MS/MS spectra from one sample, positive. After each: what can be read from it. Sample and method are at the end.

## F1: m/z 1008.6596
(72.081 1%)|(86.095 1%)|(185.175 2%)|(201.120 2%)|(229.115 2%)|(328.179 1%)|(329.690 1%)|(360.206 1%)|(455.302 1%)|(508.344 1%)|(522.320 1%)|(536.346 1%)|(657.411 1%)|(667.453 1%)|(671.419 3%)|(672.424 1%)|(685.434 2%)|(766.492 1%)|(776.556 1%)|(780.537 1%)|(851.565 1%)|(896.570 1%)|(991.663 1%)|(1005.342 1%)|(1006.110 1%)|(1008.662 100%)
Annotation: Best ion formula, uncertain: C51H90N7O13+. Estimated probability 0.58. Retention 2.7 min.
Annotated peaks: 72.081 C4H10N+; 86.095 C5H12N+; 185.175 C9H21N4+; 229.115 C5H17N4O6+; 1008.662 C51H90N7O13+ precursor
Chance of each structure for C51H89N7O13 [M+H]+: Surfactin A, CC(C)CCCCCCCC1CC(=O)NC(CCC(=O)O)C(=O)NC(CC(C)C)C(=O)NC(CC(C)C)C(=O)NC(C(C)C)C(=O)NC(CC(=O)O)C(=O)NC(CC(C)C)C(=O)NC(CC(C)C)C(=O)O1, p=0.15; CCC(C)CCCCCCC1CC(=O)NC(CCC(=O)O)C(=O)NC(CC(C)C)C(=O)NC(CC(C)C)C(=O)NC(C(C)C)C(=O)NC(CC(=O)O)C(=O)NC(CC(C)C)C(=O)NC(CC(C)C)C(=O)O1, p=0.06; not listed, p=0.79

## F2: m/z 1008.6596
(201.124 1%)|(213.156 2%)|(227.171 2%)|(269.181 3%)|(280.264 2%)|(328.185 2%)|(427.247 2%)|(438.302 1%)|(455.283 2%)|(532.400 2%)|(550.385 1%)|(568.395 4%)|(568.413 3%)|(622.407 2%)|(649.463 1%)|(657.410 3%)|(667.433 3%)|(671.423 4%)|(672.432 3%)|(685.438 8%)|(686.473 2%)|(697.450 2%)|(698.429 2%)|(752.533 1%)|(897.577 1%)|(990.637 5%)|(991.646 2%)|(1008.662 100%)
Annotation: Ion C51H90N7O13+, likely [M+H]+ of C51H89N7O13; structure open. A better scan would help confirm this. Estimated probability 0.80. Retention 2.7 min.
Annotated peaks: 201.124 C9H17N2O3+; 269.181 C9H25N4O5+; 280.264 C18H34NO+; 897.577 C46H81N4O13+ (C5H9N3 lost); 990.637 C51H88N7O12+ (H2O lost); 1008.662 C51H90N7O13+ precursor
Chance of each structure for C51H89N7O13 [M+H]+: Surfactin A, CC(C)CCCCCCCC1CC(=O)NC(CCC(=O)O)C(=O)NC(CC(C)C)C(=O)NC(CC(C)C)C(=O)NC(C(C)C)C(=O)NC(CC(=O)O)C(=O)NC(CC(C)C)C(=O)NC(CC(C)C)C(=O)O1, p=0.22; CCC(C)CCCCCCC1CC(=O)NC(CCC(=O)O)C(=O)NC(CC(C)C)C(=O)NC(CC(C)C)C(=O)NC(C(C)C)C(=O)NC(CC(=O)O)C(=O)NC(CC(C)C)C(=O)NC(CC(C)C)C(=O)O1, p=0.03; not listed, p=0.75

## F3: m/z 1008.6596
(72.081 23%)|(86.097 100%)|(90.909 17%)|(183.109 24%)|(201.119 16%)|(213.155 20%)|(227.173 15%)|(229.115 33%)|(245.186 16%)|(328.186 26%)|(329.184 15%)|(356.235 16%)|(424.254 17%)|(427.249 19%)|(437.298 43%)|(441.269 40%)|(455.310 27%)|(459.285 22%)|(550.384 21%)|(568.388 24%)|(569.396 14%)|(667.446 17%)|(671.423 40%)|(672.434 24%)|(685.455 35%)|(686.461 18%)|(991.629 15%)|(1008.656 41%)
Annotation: Tentatively CCC(C)CCCCCCC1CC(=O)NC(CCC(=O)O)C(=O)NC(CC(C)C)C(=O)NC(CC(C)C)C(=O)NC(C(C)C)C(=O)NC(CC(=O)O)C(=O)NC(CC(C)C)C(=O)NC(CC(C)C)C(=O)O1 or a related isomer (C51H89N7O13, [M+H]+). Likely class: Peptidomimetics. Estimated probability 0.51. Retention 2.7 min.
Annotated peaks: 72.081 C4H10N+; 86.097 C5H12N+; 183.109 C4H15N4O4+; 245.186 C12H25N2O3+; 991.629 C51H87N6O13+ (NH3 lost); 1008.656 C51H90N7O13+ precursor
Chance of each structure for C51H89N7O13 [M+H]+: Surfactin A, CC(C)CCCCCCCC1CC(=O)NC(CCC(=O)O)C(=O)NC(CC(C)C)C(=O)NC(CC(C)C)C(=O)NC(C(C)C)C(=O)NC(CC(=O)O)C(=O)NC(CC(C)C)C(=O)NC(CC(C)C)C(=O)O1, p=0.30; CCC(C)CCCCCCC1CC(=O)NC(CCC(=O)O)C(=O)NC(CC(C)C)C(=O)NC(CC(C)C)C(=O)NC(C(C)C)C(=O)NC(CC(=O)O)C(=O)NC(CC(C)C)C(=O)NC(CC(C)C)C(=O)O1, p=0.18; CC(C)CCCCCCCCC1CC(=O)NC(CCC(=O)O)C(=O)NC(CC(C)C)C(=O)NC(CC(C)C)C(=O)NC(C(C)C)C(=O)NC(CC(=O)O)C(=O)NC(CC(C)C)C(=O)NC(C(C)C)C(=O)O1, p=0.05; not listed, p=0.47

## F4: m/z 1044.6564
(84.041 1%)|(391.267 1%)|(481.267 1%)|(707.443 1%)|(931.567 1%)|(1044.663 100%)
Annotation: [M+Na]+ of C52H91N7O13; probably Surfactin B, CC(C)CCCCCCCCC1CC(=O)NC(CCC(=O)O)C(=O)NC(CC(C)C)C(=O)NC(CC(C)C)C(=O)NC(C(C)C)C(=O)NC(CC(=O)O)C(=O)NC(CC(C)C)C(=O)NC(CC(C)C)C(=O)O1 or a near isomer. Likely class: Peptidomimetics. Estimated probability 0.82. Retention 2.8 min.
Annotated peaks: 84.041 C2H7NNaO+; 1044.663 C52H91N7NaO13+ precursor
Chance of each structure for C52H91N7O13 [M+Na]+: Surfactin, CCCCCCCCCCCC1CC(=O)NC(CCC(=O)O)C(=O)NC(CC(C)C)C(=O)NC(CC(C)C)C(=O)NC(C(C)C)C(=O)NC(CC(=O)O)C(=O)NC(CC(C)C)C(=O)NC(CC(C)C)C(=O)O1, p=0.30; Surfactin B, CC(C)CCCCCCCCC1CC(=O)NC(CCC(=O)O)C(=O)NC(CC(C)C)C(=O)NC(CC(C)C)C(=O)NC(C(C)C)C(=O)NC(CC(=O)O)C(=O)NC(CC(C)C)C(=O)NC(CC(C)C)C(=O)O1, p=0.11; not listed, p=0.59

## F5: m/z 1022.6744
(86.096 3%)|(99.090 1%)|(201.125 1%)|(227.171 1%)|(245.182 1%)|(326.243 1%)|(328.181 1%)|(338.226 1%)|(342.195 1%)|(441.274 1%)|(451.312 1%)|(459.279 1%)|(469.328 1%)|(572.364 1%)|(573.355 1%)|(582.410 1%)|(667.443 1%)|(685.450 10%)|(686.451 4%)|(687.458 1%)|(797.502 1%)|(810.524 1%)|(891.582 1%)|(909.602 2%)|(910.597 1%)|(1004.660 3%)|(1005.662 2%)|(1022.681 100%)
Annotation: [M+H]+ of C52H91N7O13; probably Surfactin, CCCCCCCCCCCC1CC(=O)NC(CCC(=O)O)C(=O)NC(CC(C)C)C(=O)NC(CC(C)C)C(=O)NC(C(C)C)C(=O)NC(CC(=O)O)C(=O)NC(CC(C)C)C(=O)NC(CC(C)C)C(=O)O1 or a near isomer. Estimated probability 0.82. Retention 2.8 min.
Annotated peaks: 86.096 C5H12N+; 326.243 C17H32N3O3+; 1004.660 C52H90N7O12+ (H2O lost); 1022.681 C52H92N7O13+ precursor
Chance of each structure for C52H91N7O13 [M+H]+: Surfactin B, CC(C)CCCCCCCCC1CC(=O)NC(CCC(=O)O)C(=O)NC(CC(C)C)C(=O)NC(CC(C)C)C(=O)NC(C(C)C)C(=O)NC(CC(=O)O)C(=O)NC(CC(C)C)C(=O)NC(CC(C)C)C(=O)O1, p=0.20; Surfactin, CCCCCCCCCCCC1CC(=O)NC(CCC(=O)O)C(=O)NC(CC(C)C)C(=O)NC(CC(C)C)C(=O)NC(C(C)C)C(=O)NC(CC(=O)O)C(=O)NC(CC(C)C)C(=O)NC(CC(C)C)C(=O)O1, p=0.12; CCC(C)C1NC(=O)C(CC(C)C)NC(=O)C(CC(=O)O)NC(=O)C(C(C)C)NC(=O)C(CC(C)C)NC(=O)C(CC(C)C)NC(=O)C(CCC(=O)O)NC(=O)CC(CCCCCCCCC(C)C)OC1=O, p=0.06; CCC(C)CCCCCCCC1CC(=O)NC(CCC(=O)O)C(=O)NC(CC(C)C)C(=O)NC(CC(C)C)C(=O)NC(C(C)C)C(=O)NC(CC(=O)O)C(=O)NC(CC(C)C)C(=O)NC(CC(C)C)C(=O)O1, p=0.04; not listed, p=0.58

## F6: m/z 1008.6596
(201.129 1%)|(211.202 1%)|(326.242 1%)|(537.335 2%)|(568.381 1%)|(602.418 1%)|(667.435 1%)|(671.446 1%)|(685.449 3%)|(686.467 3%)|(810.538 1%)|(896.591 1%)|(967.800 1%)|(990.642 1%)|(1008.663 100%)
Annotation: Best ion formula, uncertain: C51H90N7O13+. A better scan would help confirm this. Estimated probability 0.72. Retention 2.8 min.
Annotated peaks: 201.129 C14H17O+; 326.242 C17H32N3O3+; 990.642 C51H88N7O12+ (H2O lost); 1008.663 C51H90N7O13+ precursor
Chance of each structure for C51H89N7O13 [M+H]+: Surfactin A, CC(C)CCCCCCCC1CC(=O)NC(CCC(=O)O)C(=O)NC(CC(C)C)C(=O)NC(CC(C)C)C(=O)NC(C(C)C)C(=O)NC(CC(=O)O)C(=O)NC(CC(C)C)C(=O)NC(CC(C)C)C(=O)O1, p=0.27; CCC(C)CCCCCCC1CC(=O)NC(CCC(=O)O)C(=O)NC(CC(C)C)C(=O)NC(CC(C)C)C(=O)NC(C(C)C)C(=O)NC(CC(=O)O)C(=O)NC(CC(C)C)C(=O)NC(CC(C)C)C(=O)O1, p=0.06; not listed, p=0.67

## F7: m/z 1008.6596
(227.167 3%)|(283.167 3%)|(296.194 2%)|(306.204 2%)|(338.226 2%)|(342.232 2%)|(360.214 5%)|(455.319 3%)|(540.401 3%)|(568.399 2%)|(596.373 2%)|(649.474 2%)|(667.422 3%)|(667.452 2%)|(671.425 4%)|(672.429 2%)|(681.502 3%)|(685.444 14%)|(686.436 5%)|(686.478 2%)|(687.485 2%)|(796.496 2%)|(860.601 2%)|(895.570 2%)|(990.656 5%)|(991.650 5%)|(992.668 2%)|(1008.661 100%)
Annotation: Best ion formula, uncertain: C51H90N7O13+. Likely class: Peptidomimetics. Estimated probability 0.65. Retention 2.8 min.
Annotated peaks: 342.232 C12H32N5O6+; 1008.661 C51H90N7O13+ precursor
Chance of each structure for C51H89N7O13 [M+H]+: Surfactin A, CC(C)CCCCCCCC1CC(=O)NC(CCC(=O)O)C(=O)NC(CC(C)C)C(=O)NC(CC(C)C)C(=O)NC(C(C)C)C(=O)NC(CC(=O)O)C(=O)NC(CC(C)C)C(=O)NC(CC(C)C)C(=O)O1, p=0.07; CCC(C)CCCCCCC1CC(=O)NC(CCC(=O)O)C(=O)NC(CC(C)C)C(=O)NC(CC(C)C)C(=O)NC(C(C)C)C(=O)NC(CC(=O)O)C(=O)NC(CC(C)C)C(=O)NC(CC(C)C)C(=O)O1, p=0.04; not listed, p=0.89

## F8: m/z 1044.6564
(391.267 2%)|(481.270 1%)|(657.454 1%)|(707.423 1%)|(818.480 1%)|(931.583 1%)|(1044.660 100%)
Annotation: Tentatively Surfactin B, CC(C)CCCCCCCCC1CC(=O)NC(CCC(=O)O)C(=O)NC(CC(C)C)C(=O)NC(CC(C)C)C(=O)NC(C(C)C)C(=O)NC(CC(=O)O)C(=O)NC(CC(C)C)C(=O)NC(CC(C)C)C(=O)O1 or a related isomer (C52H91N7O13, [M+Na]+). Likely class: Peptidomimetics. Estimated probability 0.57. Retention 2.8 min.
Chance of each structure for C52H91N7O13 [M+Na]+: Surfactin B, CC(C)CCCCCCCCC1CC(=O)NC(CCC(=O)O)C(=O)NC(CC(C)C)C(=O)NC(CC(C)C)C(=O)NC(C(C)C)C(=O)NC(CC(=O)O)C(=O)NC(CC(C)C)C(=O)NC(CC(C)C)C(=O)O1, p=0.57; Surfactin, CCCCCCCCCCCC1CC(=O)NC(CCC(=O)O)C(=O)NC(CC(C)C)C(=O)NC(CC(C)C)C(=O)NC(C(C)C)C(=O)NC(CC(=O)O)C(=O)NC(CC(C)C)C(=O)NC(CC(C)C)C(=O)O1, p=0.18; CCC(C)C1NC(=O)C(CC(C)C)NC(=O)C(CC(=O)O)NC(=O)C(C(C)C)NC(=O)C(CC(C)C)NC(=O)C(CC(C)C)NC(=O)C(CCC(=O)O)NC(=O)CC(CCCCCCCCC(C)C)OC1=O, p=0.05; not listed, p=0.20

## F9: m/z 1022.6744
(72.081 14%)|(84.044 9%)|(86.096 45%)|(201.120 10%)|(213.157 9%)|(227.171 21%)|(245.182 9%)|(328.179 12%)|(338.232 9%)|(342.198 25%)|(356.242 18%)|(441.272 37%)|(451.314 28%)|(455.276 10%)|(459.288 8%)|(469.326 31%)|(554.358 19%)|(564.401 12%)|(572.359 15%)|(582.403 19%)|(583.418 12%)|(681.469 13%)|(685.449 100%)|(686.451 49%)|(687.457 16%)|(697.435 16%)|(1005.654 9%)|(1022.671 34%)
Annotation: [M+H]+ of C52H91N7O13; probably Surfactin B, CC(C)CCCCCCCCC1CC(=O)NC(CCC(=O)O)C(=O)NC(CC(C)C)C(=O)NC(CC(C)C)C(=O)NC(C(C)C)C(=O)NC(CC(=O)O)C(=O)NC(CC(C)C)C(=O)NC(CC(C)C)C(=O)O1 or a near isomer. Likely class: Peptidomimetics. Estimated probability 0.90. Retention 2.8 min.
Annotated peaks: 72.081 C4H10N+; 84.044 C4H6NO+; 86.096 C5H12N+; 1005.654 C52H89N6O13+ (NH3 lost); 1022.671 C52H92N7O13+ precursor
Chance of each structure for C52H91N7O13 [M+H]+: Surfactin B, CC(C)CCCCCCCCC1CC(=O)NC(CCC(=O)O)C(=O)NC(CC(C)C)C(=O)NC(CC(C)C)C(=O)NC(C(C)C)C(=O)NC(CC(=O)O)C(=O)NC(CC(C)C)C(=O)NC(CC(C)C)C(=O)O1, p=0.19; CCC(C)C1NC(=O)C(CC(C)C)NC(=O)C(CC(=O)O)NC(=O)C(C(C)C)NC(=O)C(CC(C)C)NC(=O)C(CC(C)C)NC(=O)C(CCC(=O)O)NC(=O)CC(CCCCCCCCC(C)C)OC1=O, p=0.14; Surfactin, CCCCCCCCCCCC1CC(=O)NC(CCC(=O)O)C(=O)NC(CC(C)C)C(=O)NC(CC(C)C)C(=O)NC(C(C)C)C(=O)NC(CC(=O)O)C(=O)NC(CC(C)C)C(=O)NC(CC(C)C)C(=O)O1, p=0.06; COC(=O)CC1NC(=O)C(C(C)C)NC(=O)C(CC(C)C)NC(=O)C(CC(C)C)NC(=O)C(CCC(=O)O)NC(=O)CC(CCCCCCCCC(C)C)OC(=O)C(C(C)C)NC(=O)C(CC(C)C)NC1=O, p=0.04; CCC(C)CCCCCCCC1CC(=O)NC(CCC(=O)O)C(=O)NC(CC(C)C)C(=O)NC(CC(C)C)C(=O)NC(C(C)C)C(=O)NC(CC(=O)O)C(=O)NC(CC(C)C)C(=O)NC(CC(C)C)C(=O)O1, p=0.03; not listed, p=0.54

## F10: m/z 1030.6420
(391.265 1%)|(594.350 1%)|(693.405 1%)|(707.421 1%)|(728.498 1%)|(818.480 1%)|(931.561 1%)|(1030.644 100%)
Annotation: Tentatively Surfactin A, CC(C)CCCCCCCC1CC(=O)NC(CCC(=O)O)C(=O)NC(CC(C)C)C(=O)NC(CC(C)C)C(=O)NC(C(C)C)C(=O)NC(CC(=O)O)C(=O)NC(CC(C)C)C(=O)NC(CC(C)C)C(=O)O1 or a related isomer (C51H89N7O13, [M+Na]+). Estimated probability 0.57. Retention 2.8 min.
Chance of each structure for C51H89N7O13 [M+Na]+: Surfactin A, CC(C)CCCCCCCC1CC(=O)NC(CCC(=O)O)C(=O)NC(CC(C)C)C(=O)NC(CC(C)C)C(=O)NC(C(C)C)C(=O)NC(CC(=O)O)C(=O)NC(CC(C)C)C(=O)NC(CC(C)C)C(=O)O1, p=0.57; not listed, p=0.43

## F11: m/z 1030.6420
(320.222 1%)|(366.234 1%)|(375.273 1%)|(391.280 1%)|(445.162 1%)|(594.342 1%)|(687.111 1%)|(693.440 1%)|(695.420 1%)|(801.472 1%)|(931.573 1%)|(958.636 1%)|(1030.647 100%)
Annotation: Tentatively Surfactin A, CC(C)CCCCCCCC1CC(=O)NC(CCC(=O)O)C(=O)NC(CC(C)C)C(=O)NC(CC(C)C)C(=O)NC(C(C)C)C(=O)NC(CC(=O)O)C(=O)NC(CC(C)C)C(=O)NC(CC(C)C)C(=O)O1 or a related isomer (C51H89N7O13, [M+Na]+). A better scan would help confirm this. Estimated probability 0.53. Retention 2.8 min.
Chance of each structure for C51H89N7O13 [M+Na]+: Surfactin A, CC(C)CCCCCCCC1CC(=O)NC(CCC(=O)O)C(=O)NC(CC(C)C)C(=O)NC(CC(C)C)C(=O)NC(C(C)C)C(=O)NC(CC(=O)O)C(=O)NC(CC(C)C)C(=O)NC(CC(C)C)C(=O)O1, p=0.53; not listed, p=0.47

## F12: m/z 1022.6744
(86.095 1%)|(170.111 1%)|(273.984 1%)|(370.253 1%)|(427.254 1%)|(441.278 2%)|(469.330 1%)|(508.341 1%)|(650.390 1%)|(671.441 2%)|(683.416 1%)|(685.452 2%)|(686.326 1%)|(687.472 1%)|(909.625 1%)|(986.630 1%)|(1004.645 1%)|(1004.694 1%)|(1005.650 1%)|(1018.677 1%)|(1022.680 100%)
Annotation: Ion C52H92N7O13+, likely [M+H]+ of C52H91N7O13; structure open. Estimated probability 0.79. Retention 2.8 min.
Annotated peaks: 86.095 C5H12N+; 686.326 C30H48N5O13+; 1005.650 C52H89N6O13+ (NH3 lost); 1022.680 C52H92N7O13+ precursor
Chance of each structure for C52H91N7O13 [M+H]+: Surfactin B, CC(C)CCCCCCCCC1CC(=O)NC(CCC(=O)O)C(=O)NC(CC(C)C)C(=O)NC(CC(C)C)C(=O)NC(C(C)C)C(=O)NC(CC(=O)O)C(=O)NC(CC(C)C)C(=O)NC(CC(C)C)C(=O)O1, p=0.10; not listed, p=0.90

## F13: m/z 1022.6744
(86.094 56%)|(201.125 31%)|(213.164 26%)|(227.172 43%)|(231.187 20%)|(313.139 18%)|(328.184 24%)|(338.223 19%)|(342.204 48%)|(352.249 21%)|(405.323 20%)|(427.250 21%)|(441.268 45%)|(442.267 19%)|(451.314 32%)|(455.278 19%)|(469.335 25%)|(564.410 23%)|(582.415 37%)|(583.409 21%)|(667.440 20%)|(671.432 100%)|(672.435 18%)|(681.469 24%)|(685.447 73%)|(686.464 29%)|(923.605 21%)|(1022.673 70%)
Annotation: [M+H]+ of C52H91N7O13; probably Surfactin B, CC(C)CCCCCCCCC1CC(=O)NC(CCC(=O)O)C(=O)NC(CC(C)C)C(=O)NC(CC(C)C)C(=O)NC(C(C)C)C(=O)NC(CC(=O)O)C(=O)NC(CC(C)C)C(=O)NC(CC(C)C)C(=O)O1 or a near isomer. Likely class: Peptidomimetics. Estimated probability 0.82. Retention 2.8 min.
Annotated peaks: 213.164 C16H21+; 231.187 C15H23N2+; 338.223 C21H28N3O+; 923.605 C47H83N6O12+ (C5H9NO lost); 1022.673 C52H92N7O13+ precursor
Chance of each structure for C52H91N7O13 [M+H]+: Surfactin B, CC(C)CCCCCCCCC1CC(=O)NC(CCC(=O)O)C(=O)NC(CC(C)C)C(=O)NC(CC(C)C)C(=O)NC(C(C)C)C(=O)NC(CC(=O)O)C(=O)NC(CC(C)C)C(=O)NC(CC(C)C)C(=O)O1, p=0.11; Surfactin, CCCCCCCCCCCC1CC(=O)NC(CCC(=O)O)C(=O)NC(CC(C)C)C(=O)NC(CC(C)C)C(=O)NC(C(C)C)C(=O)NC(CC(=O)O)C(=O)NC(CC(C)C)C(=O)NC(CC(C)C)C(=O)O1, p=0.09; CC(C)CCCCCCCCCC1CC(=O)NC(CCC(=O)O)C(=O)NC(C(C)C)C(=O)NC(CC(C)C)C(=O)NC(C(C)C)C(=O)NC(CC(=O)O)C(=O)NC(CC(C)C)C(=O)NC(CC(C)C)C(=O)O1 (in silico), p=0.04; not listed, p=0.76

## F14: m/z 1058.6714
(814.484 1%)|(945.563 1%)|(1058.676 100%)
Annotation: Tentatively Surfactin C, CC(C)CCCCCCCCCC1CC(O)=NC(CCC(=O)O)C(O)=NC(CC(C)C)C(O)=NC(CC(C)C)C(O)=NC(C(C)C)C(O)=NC(CC(=O)O)C(O)=NC(CC(C)C)C(O)=NC(CC(C)C)C(=O)O1 or a related isomer (C53H93N7O13, [M+Na]+). Likely class: Peptidomimetics. A better scan would help confirm this. Estimated probability 0.57. Retention 2.8 min.
Chance of each structure for C53H93N7O13 [M+Na]+: Surfactin C, CC(C)CCCCCCCCCC1CC(O)=NC(CCC(=O)O)C(O)=NC(CC(C)C)C(O)=NC(CC(C)C)C(O)=NC(C(C)C)C(O)=NC(CC(=O)O)C(O)=NC(CC(C)C)C(O)=NC(CC(C)C)C(=O)O1, p=0.57; CCC(C)CCCCCCCCC1CC(O)=NC(CCC(=O)O)C(O)=NC(CC(C)C)C(O)=NC(CC(C)C)C(O)=NC(C(C)C)C(O)=NC(CC(=O)O)C(O)=NC(CC(C)C)C(O)=NC(CC(C)C)C(=O)O1, p=0.04; not listed, p=0.39

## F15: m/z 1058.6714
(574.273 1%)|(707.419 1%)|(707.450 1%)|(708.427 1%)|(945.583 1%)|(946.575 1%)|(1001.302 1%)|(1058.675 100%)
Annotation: Tentatively Surfactin C, CC(C)CCCCCCCCCC1CC(O)=NC(CCC(=O)O)C(O)=NC(CC(C)C)C(O)=NC(CC(C)C)C(O)=NC(C(C)C)C(O)=NC(CC(=O)O)C(O)=NC(CC(C)C)C(O)=NC(CC(C)C)C(=O)O1 or a related isomer (C53H93N7O13, [M+Na]+). Likely class: Peptidomimetics. Estimated probability 0.61. Retention 2.8 min.
Chance of each structure for C53H93N7O13 [M+Na]+: Surfactin C, CC(C)CCCCCCCCCC1CC(O)=NC(CCC(=O)O)C(O)=NC(CC(C)C)C(O)=NC(CC(C)C)C(O)=NC(C(C)C)C(O)=NC(CC(=O)O)C(O)=NC(CC(C)C)C(O)=NC(CC(C)C)C(=O)O1, p=0.61; CCC(C)CCCCCCCCC1CC(O)=NC(CCC(=O)O)C(O)=NC(CC(C)C)C(O)=NC(CC(C)C)C(O)=NC(C(C)C)C(O)=NC(CC(=O)O)C(O)=NC(CC(C)C)C(O)=NC(CC(C)C)C(=O)O1, p=0.05; not listed, p=0.34

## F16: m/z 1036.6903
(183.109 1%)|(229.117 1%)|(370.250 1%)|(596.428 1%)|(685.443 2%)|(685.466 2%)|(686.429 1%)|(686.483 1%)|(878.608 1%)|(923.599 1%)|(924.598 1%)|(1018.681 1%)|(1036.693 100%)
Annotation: Best ion formula, uncertain: C53H94N7O13+. Likely class: Peptidomimetics. Estimated probability 0.79. Retention 2.8 min.
Annotated peaks: 183.109 C4H15N4O4+; 1018.681 C53H92N7O12+ (H2O lost); 1036.693 C53H94N7O13+ precursor
Chance of each structure for C53H93N7O13 [M+H]+: Surfactin C, CC(C)CCCCCCCCCC1CC(O)=NC(CCC(=O)O)C(O)=NC(CC(C)C)C(O)=NC(CC(C)C)C(O)=NC(C(C)C)C(O)=NC(CC(=O)O)C(O)=NC(CC(C)C)C(O)=NC(CC(C)C)C(=O)O1, p=0.16; CC(C)CCCCCCCCCCC1OC(=O)C(CC(C)C)NC(=O)C(CC(C)C)NC(=O)C(CC(=O)O)NC(=O)C(C(C)C)NC(=O)C(CC(C)C)NC(=O)C(CC(C)C)NC(=O)C(CCC(=O)O)NC1=O, p=0.04; not listed, p=0.80

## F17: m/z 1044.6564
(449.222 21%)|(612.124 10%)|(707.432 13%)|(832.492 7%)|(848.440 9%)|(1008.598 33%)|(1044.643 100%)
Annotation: Composition C52H91N7NaO13+; not identified further. Likely class: Peptidomimetics. A better scan would help confirm this. Estimated probability 0.93. Retention 2.8 min.
Annotated peaks: 848.440 C38H63N7NaO13+ (C14H28 lost); 1044.643 C52H91N7NaO13+ precursor

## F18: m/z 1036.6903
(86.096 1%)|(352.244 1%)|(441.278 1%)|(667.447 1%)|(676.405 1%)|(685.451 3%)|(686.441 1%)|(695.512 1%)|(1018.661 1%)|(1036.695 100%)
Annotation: Tentatively Surfactin C, CC(C)CCCCCCCCCC1CC(O)=NC(CCC(=O)O)C(O)=NC(CC(C)C)C(O)=NC(CC(C)C)C(O)=NC(C(C)C)C(O)=NC(CC(=O)O)C(O)=NC(CC(C)C)C(O)=NC(CC(C)C)C(=O)O1 or a related isomer (C53H93N7O13, [M+H]+). Likely class: Peptidomimetics. Estimated probability 0.52. Retention 2.8 min.
Annotated peaks: 86.096 C5H12N+; 1036.695 C53H94N7O13+ precursor
Chance of each structure for C53H93N7O13 [M+H]+: Surfactin C, CC(C)CCCCCCCCCC1CC(O)=NC(CCC(=O)O)C(O)=NC(CC(C)C)C(O)=NC(CC(C)C)C(O)=NC(C(C)C)C(O)=NC(CC(=O)O)C(O)=NC(CC(C)C)C(O)=NC(CC(C)C)C(=O)O1, p=0.52; not listed, p=0.48

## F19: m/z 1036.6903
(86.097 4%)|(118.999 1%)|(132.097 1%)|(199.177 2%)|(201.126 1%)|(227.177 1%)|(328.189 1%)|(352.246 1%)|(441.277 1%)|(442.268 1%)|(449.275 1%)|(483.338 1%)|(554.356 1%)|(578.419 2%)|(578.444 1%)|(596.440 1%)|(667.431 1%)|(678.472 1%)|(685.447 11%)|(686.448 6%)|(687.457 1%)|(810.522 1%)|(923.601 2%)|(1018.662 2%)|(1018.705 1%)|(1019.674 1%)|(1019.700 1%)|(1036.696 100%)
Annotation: Ion C53H94N7O13+, likely [M+H]+ of C53H93N7O13; structure open. Likely class: Peptidomimetics. Estimated probability 0.84. Retention 2.8 min.
Annotated peaks: 86.097 C5H12N+; 201.126 C14H17O+; 227.177 C17H23+; 1036.696 C53H94N7O13+ precursor
Chance of each structure for C53H93N7O13 [M+H]+: CC(C)CCCCCCCCCCC1OC(=O)C(CC(C)C)NC(=O)C(CC(C)C)NC(=O)C(CC(=O)O)NC(=O)C(C(C)C)NC(=O)C(CC(C)C)NC(=O)C(CC(C)C)NC(=O)C(CCC(=O)O)NC1=O, p=0.06; Surfactin C, CC(C)CCCCCCCCCC1CC(O)=NC(CCC(=O)O)C(O)=NC(CC(C)C)C(O)=NC(CC(C)C)C(O)=NC(C(C)C)C(O)=NC(CC(=O)O)C(O)=NC(CC(C)C)C(O)=NC(CC(C)C)C(=O)O1, p=0.04; not listed, p=0.90

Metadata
Organism or sample type: Antarctic bacteria
Mass spectrometer: Agilent QTOF
This injection: medium: IMA; treatment: sodium nitroprusside (SNP)
Study: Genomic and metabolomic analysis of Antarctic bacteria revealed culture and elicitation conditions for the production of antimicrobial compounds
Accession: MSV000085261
